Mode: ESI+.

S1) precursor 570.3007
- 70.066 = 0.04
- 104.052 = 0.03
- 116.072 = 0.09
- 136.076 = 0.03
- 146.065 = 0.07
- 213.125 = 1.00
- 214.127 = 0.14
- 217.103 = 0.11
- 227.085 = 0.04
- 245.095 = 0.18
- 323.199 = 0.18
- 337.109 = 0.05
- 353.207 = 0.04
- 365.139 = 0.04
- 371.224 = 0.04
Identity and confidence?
Ion C26H44N5O7S+, likely [M+H]+ of C26H43N5O7S; structure open. A better scan would help confirm this. tR 3.4 min.
Peak assignments: 70.066 C4H8N+ | 116.072 C5H10NO2+ | 146.065 C6H12NOS+

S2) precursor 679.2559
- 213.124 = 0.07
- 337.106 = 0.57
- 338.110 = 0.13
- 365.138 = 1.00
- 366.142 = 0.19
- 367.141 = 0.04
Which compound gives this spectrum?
Ion formula probably C38H40NaO10+. Another ion of the same compound would help confirm this. tR 3.4 min.
Peak assignments: 213.124 C13H18NaO+

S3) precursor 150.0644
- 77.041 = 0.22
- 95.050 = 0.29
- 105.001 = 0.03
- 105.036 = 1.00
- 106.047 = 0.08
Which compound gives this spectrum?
Ion C7H8N3O+, likely [M+H]+ of C7H7N3O; structure open. Some main peaks are unassigned, so the spectrum may be mixed. tR 3.4 min.

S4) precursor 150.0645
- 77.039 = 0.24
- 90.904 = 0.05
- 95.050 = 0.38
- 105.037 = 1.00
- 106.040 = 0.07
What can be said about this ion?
Ion formula probably C7H8N3O+. A better scan would help confirm this. Some main peaks are unassigned, so the spectrum may be mixed. tR 3.4 min.

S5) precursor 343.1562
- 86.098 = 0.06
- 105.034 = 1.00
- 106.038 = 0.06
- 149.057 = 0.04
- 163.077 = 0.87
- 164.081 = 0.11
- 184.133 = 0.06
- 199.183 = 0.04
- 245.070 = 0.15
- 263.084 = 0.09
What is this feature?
Likely Di(propylene glycol) dibenzoate, CC(COCC(C)OC(=O)c1ccccc1)OC(=O)c1ccccc1 or a close isomer (C20H22O5, [M+H]+). A better scan would help confirm this. tR 3.5 min.
Peak assignments: 105.034 C7H5O+ | 163.077 C10H11O2+
Chance of each structure for C20H22O5 [M+H]+: Di(propylene glycol) dibenzoate, CC(COCC(C)OC(=O)c1ccccc1)OC(=O)c1ccccc1: 43% | 2-(2-benzoyloxypropoxy)propyl benzoate, CC(COC(=O)c1ccccc1)OCC(C)OC(=O)c1ccccc1: 14% | 3-(3-benzoyloxypropoxy)propyl benzoate, O=C(OCCCOCCCOC(=O)c1ccccc1)c1ccccc1: 7% | 2-(1-benzoyloxypropan-2-yloxy)propyl benzoate, CC(COC(=O)c1ccccc1)OC(C)COC(=O)c1ccccc1: 4% | none of these: 32%

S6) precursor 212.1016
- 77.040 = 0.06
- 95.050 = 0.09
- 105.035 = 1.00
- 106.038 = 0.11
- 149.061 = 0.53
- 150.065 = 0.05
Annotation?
Tentatively 2-(2-Hydroxyethoxy)ethyl benzoate, O=C(OCCOCCO)c1ccccc1 (C11H14O4, [M+H]+). The selected precursor is its M+1 isotope peak. tR 3.7 min.

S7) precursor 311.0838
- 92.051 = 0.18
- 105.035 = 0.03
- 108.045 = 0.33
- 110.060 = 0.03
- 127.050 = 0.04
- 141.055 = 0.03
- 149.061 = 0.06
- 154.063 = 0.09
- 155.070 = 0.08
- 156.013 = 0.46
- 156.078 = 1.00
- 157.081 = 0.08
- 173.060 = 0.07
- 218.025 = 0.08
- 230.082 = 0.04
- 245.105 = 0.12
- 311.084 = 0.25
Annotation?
Tentatively Sulfadimethoxine, COc1cc(NS(=O)(=O)c2ccc(N)cc2)nc(OC)n1 (C12H14N4O4S, [M+H]+). A better scan would help confirm this. tR 3.8 min.
Peak assignments: 92.051 C6H6N+ | 108.045 C6H6NO+ | 149.061 C9H9O2+ | 155.070 C8H11O3+ | 156.013 C6H6NO2S+ | 218.025 C6H8N3O4S+ (C6H7N lost) | 245.105 C12H13N4O2+ (H2O2S lost) | 311.084 C12H15N4O4S+ precursor
Chance of each structure for C12H14N4O4S [M+H]+: Sulfadimethoxine, COc1cc(NS(=O)(=O)c2ccc(N)cc2)nc(OC)n1: 65% | sulphamoprine, COc1cc(OC)nc(NS(=O)(=O)c2ccc(N)cc2)n1: 8% | Sulfadoxine, COc1ncnc(NS(=O)(=O)c2ccc(N)cc2)c1OC: 4% | none of these: 23%

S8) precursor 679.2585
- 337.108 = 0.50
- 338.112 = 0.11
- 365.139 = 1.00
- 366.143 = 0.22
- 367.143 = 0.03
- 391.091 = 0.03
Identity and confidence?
Candidate ion formulas, none certain: C33H43O15+ 0.46; C31H44NaO15+ 0.11. tR 3.9 min.

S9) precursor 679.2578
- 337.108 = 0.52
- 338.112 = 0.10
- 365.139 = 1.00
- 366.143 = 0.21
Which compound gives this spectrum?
Candidate ion formulas, none certain: C33H43O15+ 0.37. tR 3.9 min.

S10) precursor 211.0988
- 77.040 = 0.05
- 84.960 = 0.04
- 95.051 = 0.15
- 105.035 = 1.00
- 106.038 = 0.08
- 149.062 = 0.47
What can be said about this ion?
Likely 2-(2-Hydroxyethoxy)ethyl benzoate, O=C(OCCOCCO)c1ccccc1 (C11H14O4, [M+H]+). Class: Benzene and substituted derivatives. tR 4.3 min.
Peak assignments: 77.040 C6H5+ phenyl | 95.051 C6H7O+ | 105.035 C7H5O+ benzoyl | 149.062 C9H9O2+ (piece *CCOC(=O)c1ccccc1)
Chance of each structure for C11H14O4 [M+H]+: 2-(2-Hydroxyethoxy)ethyl benzoate, O=C(OCCOCCO)c1ccccc1: 74% | none of these: 26%

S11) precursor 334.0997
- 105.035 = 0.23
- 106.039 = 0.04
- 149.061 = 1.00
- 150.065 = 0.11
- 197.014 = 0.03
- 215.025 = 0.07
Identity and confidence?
No confident match or formula. tR 4.4 min.

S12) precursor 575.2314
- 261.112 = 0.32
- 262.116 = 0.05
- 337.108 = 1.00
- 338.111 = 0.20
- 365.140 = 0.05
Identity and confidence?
Ion formula probably C31H36NaO9+. tR 4.4 min.

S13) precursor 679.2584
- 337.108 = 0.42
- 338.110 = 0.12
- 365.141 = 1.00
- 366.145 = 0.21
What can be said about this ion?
Candidate ion formulas, none certain: C33H43O15+ 0.41; C31H44NaO15+ 0.11. tR 4.5 min.

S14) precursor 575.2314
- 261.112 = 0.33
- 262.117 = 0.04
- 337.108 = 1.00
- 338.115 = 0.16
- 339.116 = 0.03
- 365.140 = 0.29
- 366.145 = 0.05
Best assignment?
Ion formula probably C31H36NaO9+. A better scan would help confirm this. tR 4.5 min.

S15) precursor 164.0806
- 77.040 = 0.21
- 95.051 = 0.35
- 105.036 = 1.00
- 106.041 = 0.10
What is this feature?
Composition C10H11O2+; not identified further. The selected precursor is its M+1 isotope peak. tR 4.5 min.

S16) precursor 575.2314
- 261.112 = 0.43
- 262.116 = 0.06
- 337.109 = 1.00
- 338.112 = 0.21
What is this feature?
Ion formula probably C31H36NaO9+. tR 4.5 min.

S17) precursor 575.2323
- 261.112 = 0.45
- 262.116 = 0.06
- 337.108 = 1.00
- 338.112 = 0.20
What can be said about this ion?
Ion formula probably C31H36NaO9+. tR 4.6 min.

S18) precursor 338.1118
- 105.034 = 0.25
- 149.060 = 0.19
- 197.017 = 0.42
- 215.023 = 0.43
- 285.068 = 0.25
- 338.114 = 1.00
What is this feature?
Ion formula probably C18H18NaO5+. The selected precursor is its M+1 isotope peak. tR 4.7 min.

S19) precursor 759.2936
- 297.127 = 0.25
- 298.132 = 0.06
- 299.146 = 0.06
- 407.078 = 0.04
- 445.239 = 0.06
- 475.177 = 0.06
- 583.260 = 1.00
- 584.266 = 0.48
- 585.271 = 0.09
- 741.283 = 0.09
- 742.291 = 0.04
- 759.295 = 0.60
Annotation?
Ion C39H43N4O12+, likely [M+H]+ of C39H42N4O12; structure open. Class: Tetrapyrroles and derivatives. A better scan would help confirm this. tR 4.9 min.
Peak assignments: 741.283 C39H41N4O11+ (H2O lost) | 759.295 C39H43N4O12+ precursor

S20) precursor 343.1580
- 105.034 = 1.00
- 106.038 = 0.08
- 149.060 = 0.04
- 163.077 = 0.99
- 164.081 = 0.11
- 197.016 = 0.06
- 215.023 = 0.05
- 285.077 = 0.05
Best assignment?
Tentatively Di(propylene glycol) dibenzoate, CC(COCC(C)OC(=O)c1ccccc1)OC(=O)c1ccccc1 (C20H22O5, [M+H]+). tR 4.9 min.
Peak assignments: 105.034 C7H5O+ | 149.060 C9H9O2+ | 163.077 C10H11O2+ | 285.077 C16H13O5+ (C4H10 lost)
Chance of each structure for C20H22O5 [M+H]+: Di(propylene glycol) dibenzoate, CC(COCC(C)OC(=O)c1ccccc1)OC(=O)c1ccccc1: 60% | 2-(2-benzoyloxypropoxy)propyl benzoate, CC(COC(=O)c1ccccc1)OCC(C)OC(=O)c1ccccc1: 11% | 3-(3-benzoyloxypropoxy)propyl benzoate, O=C(OCCCOCCCOC(=O)c1ccccc1)c1ccccc1: 10% | 2-(1-benzoyloxypropan-2-yloxy)propyl benzoate, CC(COC(=O)c1ccccc1)OC(C)COC(=O)c1ccccc1: 9% | none of these: 10%

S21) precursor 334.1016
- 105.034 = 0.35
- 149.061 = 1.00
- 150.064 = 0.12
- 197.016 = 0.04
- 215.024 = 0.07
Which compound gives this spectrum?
Candidate ion formulas, none certain: C16H17FN3O2S+ 0.16. tR 4.9 min.

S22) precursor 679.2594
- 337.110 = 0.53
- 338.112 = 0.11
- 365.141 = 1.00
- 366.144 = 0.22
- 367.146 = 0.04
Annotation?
Candidate ion formulas, none certain: C33H43O15+ 0.44. tR 5.0 min.

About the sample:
Sample origin: Homo sapiens
Acquired on: maXis
Preparation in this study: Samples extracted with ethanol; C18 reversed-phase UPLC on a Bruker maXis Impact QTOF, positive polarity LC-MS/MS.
Clinical group: healthy late preterm infant
Method: C18 RP-UPLC maXis Impact positive mode
Material: feces
Tags: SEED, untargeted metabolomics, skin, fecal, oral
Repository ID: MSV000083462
